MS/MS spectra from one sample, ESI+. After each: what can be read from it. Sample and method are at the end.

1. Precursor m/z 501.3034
86.096	10 = C5H12N+
143.083	5
147.077	5 = C5H11N2O3+
162.055	100 = C9H8NO2+
163.058	12
184.036	19 = C6H6N3O4+
190.033	5
196.146	7
197.128	12 = C10H17N2O2+
199.040	44 = C12H7O3+
200.003	11
208.044	15 = C6H10NO7+
214.118	5 = C9H16N3O3+
214.156	10
218.013	12
236.023	11
242.150	5 = C11H20N3O3+
245.189	5
254.035	9
262.054	7
271.059	49 = C15H11O5+
309.132	4
311.148	8 = C16H23O6+
342.075	7
355.234	6 = C17H31N4O4+
361.048	18
379.062	29
380.067	5
397.072	6
C22H41N6O7+; most likely C22H40N6O7 as [M+H]+. No structure assigned. Class: Polypeptides. A better scan would help confirm this. Retention 173 s.
Possible structures for C22H40N6O7 [M+H]+ (probability): CC(C)CC(NC(=O)C(N)CCC(N)=O)C(=O)NC(CC(C)C)C(=O)NC(CCC(N)=O)C(=O)O (in silico) 9%; CCC(C)C(NC(=O)C(N)CCC(N)=O)C(=O)NC(CC(C)C)C(=O)NC(CCC(N)=O)C(=O)O (in silico) 3%; other 88%

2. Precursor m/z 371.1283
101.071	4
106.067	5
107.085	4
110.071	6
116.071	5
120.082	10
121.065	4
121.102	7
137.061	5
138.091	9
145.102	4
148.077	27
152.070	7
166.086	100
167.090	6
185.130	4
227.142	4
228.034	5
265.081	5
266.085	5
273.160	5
Fragments with one fitting formula: 116.071 C5H10NO2+, 110.071 C5H8N3+. Formula: undetermined. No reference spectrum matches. Retention 211 s.

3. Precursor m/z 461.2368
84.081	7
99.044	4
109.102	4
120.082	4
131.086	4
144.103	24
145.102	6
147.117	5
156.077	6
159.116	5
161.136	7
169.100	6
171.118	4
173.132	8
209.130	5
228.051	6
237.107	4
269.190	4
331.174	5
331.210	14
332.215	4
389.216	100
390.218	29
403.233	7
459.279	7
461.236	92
Fragments with one fitting formula: 173.132 C13H17+, 147.117 C11H15+, 145.102 C11H13+, 84.081 C5H10N+. Formula: undetermined. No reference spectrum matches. Retention 274 s.

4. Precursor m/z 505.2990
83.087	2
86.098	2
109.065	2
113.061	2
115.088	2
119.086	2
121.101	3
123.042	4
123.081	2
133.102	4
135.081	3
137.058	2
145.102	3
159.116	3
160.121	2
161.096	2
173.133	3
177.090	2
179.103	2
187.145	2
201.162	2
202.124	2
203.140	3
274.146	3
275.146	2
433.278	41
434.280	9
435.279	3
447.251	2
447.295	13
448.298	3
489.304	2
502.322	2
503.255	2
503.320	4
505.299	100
Fragments with one fitting formula: 173.133 C13H17+, 159.116 C12H15+, 145.102 C11H13+, 121.101 C9H13+, 109.065 C7H9O+. Formula: undetermined. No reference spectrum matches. Retention 290 s.

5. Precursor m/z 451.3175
95.087	11
119.084	8
125.096	20 = C8H13O+
133.101	10 = C10H13+
135.081	10 = C9H11O+
138.126	12
147.118	15
153.092	9 = C9H13O2+
159.116	16 = C12H15+
161.132	11 = C12H17+
204.174	78 = C14H22N+
205.175	15
210.185	15 = C13H24NO+
222.184	9
267.206	100 = C15H27N2O2+
268.213	14
273.149	8
275.211	10 = C17H27N2O+
276.197	19
290.212	33 = C18H28NO2+
291.215	8
317.179	20
325.250	24 = C18H33N2O3+
326.258	8
335.185	12 = C19H27O5+
353.197	13
353.245	52 = C19H33N2O4+
354.242	9 = C23H32NO2+
355.264	8 = C24H35O2+
367.217	21
371.258	8 = C24H35O3+
372.258	8
385.226	8
395.296	9
449.250	11
451.316	18 = C25H43N2O5+ (precursor)
Best ion formula, uncertain: C25H43N2O5+. A better scan would help confirm this. Retention 348 s.

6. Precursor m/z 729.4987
103.076	13 = C5H11O2+
117.091	10 = C6H13O2+
123.041	5
131.070	100 = C6H11O3+
132.073	8
175.133	5 = C9H19O3+
189.110	10
195.098	4
247.155	5 = C12H23O5+
Best ion formula, uncertain: C36H73O14+. This ion alone may not settle the call. Retention 376 s.

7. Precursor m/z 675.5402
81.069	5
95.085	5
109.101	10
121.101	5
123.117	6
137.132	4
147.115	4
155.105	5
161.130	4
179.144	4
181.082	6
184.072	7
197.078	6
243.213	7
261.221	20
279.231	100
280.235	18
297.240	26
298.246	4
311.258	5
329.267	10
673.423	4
Fragments with one fitting formula: 123.117 C9H15+, 109.101 C8H13+, 95.085 C7H11+. Formula: undetermined. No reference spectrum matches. Retention 444 s.

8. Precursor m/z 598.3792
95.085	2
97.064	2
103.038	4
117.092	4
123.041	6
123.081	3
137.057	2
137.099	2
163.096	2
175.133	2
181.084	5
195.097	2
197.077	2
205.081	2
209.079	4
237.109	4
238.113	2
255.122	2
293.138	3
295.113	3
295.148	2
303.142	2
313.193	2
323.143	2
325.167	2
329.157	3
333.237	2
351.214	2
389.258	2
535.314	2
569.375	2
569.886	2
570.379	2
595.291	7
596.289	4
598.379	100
Fragments with one fitting formula: 123.081 C8H11O+, 117.092 C6H13O2+, 103.038 C4H7O3+, 95.085 C7H11+. Formula: undetermined. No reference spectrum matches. Retention 448 s.

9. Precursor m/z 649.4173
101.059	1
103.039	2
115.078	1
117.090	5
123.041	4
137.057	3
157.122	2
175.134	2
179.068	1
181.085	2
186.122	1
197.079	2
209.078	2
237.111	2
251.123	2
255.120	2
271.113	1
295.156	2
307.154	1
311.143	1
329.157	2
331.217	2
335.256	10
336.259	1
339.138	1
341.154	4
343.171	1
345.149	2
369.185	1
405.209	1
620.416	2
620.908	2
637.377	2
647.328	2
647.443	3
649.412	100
Fragments with one fitting formula: 103.039 C4H7O3+. Formula: undetermined. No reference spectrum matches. Retention 458 s.

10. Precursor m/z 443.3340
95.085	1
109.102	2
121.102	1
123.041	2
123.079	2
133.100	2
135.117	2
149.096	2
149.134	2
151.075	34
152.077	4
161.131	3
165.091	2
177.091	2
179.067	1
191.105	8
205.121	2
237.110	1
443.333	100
Fragments with one fitting formula: 135.117 C10H15+. Formula: undetermined. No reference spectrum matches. Retention 463 s.

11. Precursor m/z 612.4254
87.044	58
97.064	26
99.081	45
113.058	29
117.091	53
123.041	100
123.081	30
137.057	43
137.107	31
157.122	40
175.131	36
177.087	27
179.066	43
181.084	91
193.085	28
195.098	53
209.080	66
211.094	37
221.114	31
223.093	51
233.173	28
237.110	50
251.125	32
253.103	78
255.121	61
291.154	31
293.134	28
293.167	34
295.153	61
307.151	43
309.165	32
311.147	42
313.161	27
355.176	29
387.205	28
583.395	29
Fragments with one fitting formula: 123.081 C8H11O+, 99.081 C6H11O+, 87.044 C4H7O2+. Formula: undetermined. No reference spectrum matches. Retention 474 s.

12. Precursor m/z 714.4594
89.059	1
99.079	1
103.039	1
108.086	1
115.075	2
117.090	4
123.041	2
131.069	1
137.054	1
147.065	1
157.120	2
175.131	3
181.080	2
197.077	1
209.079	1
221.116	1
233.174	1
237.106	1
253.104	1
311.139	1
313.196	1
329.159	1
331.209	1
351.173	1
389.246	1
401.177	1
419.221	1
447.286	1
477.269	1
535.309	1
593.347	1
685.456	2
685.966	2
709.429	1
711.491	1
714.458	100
Fragments with one fitting formula: 103.039 C4H7O3+. Formula: undetermined. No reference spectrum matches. Retention 495 s.

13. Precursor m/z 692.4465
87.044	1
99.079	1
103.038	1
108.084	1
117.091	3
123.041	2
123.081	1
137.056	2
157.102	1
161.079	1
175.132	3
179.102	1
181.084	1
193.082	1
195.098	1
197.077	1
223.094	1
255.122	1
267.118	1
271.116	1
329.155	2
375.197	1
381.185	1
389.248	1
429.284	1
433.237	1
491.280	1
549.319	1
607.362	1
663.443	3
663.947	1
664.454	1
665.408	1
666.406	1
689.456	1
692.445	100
Neutral losses: CO to 664.454. Fragments with one fitting formula: 123.081 C8H11O+, 103.038 C4H7O3+, 87.044 C4H7O2+. Formula: undetermined. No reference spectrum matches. Retention 496 s.

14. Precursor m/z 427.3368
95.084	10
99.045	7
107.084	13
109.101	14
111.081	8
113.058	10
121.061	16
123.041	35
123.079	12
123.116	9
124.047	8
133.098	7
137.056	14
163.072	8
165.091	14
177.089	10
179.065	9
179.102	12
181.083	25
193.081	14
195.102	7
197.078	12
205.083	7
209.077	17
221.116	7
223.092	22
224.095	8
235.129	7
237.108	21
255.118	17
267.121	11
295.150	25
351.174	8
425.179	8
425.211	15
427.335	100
Fragments with one fitting formula: 123.116 C9H15+, 109.101 C8H13+. Formula: undetermined. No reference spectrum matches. Retention 507 s.

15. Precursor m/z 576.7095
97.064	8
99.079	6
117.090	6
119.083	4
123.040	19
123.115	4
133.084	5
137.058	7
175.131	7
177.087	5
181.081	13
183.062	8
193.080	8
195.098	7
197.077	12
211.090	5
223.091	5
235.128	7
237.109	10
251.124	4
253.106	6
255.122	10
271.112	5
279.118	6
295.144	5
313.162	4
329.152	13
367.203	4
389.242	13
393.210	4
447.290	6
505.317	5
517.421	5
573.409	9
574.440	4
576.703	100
Formula: undetermined. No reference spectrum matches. Retention 515 s.

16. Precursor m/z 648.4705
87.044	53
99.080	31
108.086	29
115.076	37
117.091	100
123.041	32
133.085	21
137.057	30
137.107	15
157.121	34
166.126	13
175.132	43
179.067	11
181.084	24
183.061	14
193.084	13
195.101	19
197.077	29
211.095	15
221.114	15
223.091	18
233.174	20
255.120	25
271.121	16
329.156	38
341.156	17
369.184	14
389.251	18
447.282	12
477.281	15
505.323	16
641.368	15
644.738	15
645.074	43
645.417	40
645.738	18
Fragments with one fitting formula: 117.091 C6H13O2+, 115.076 C6H11O2+, 87.044 C4H7O2+. Formula: undetermined. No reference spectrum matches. Retention 518 s.

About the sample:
Organism: Mus musculus
MS platform: maXis
Preparation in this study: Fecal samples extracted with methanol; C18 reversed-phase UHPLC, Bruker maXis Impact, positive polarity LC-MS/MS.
Material: feces
Method: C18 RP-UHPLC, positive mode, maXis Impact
Extract: methanol
Data set: SEED Mouse Fecal
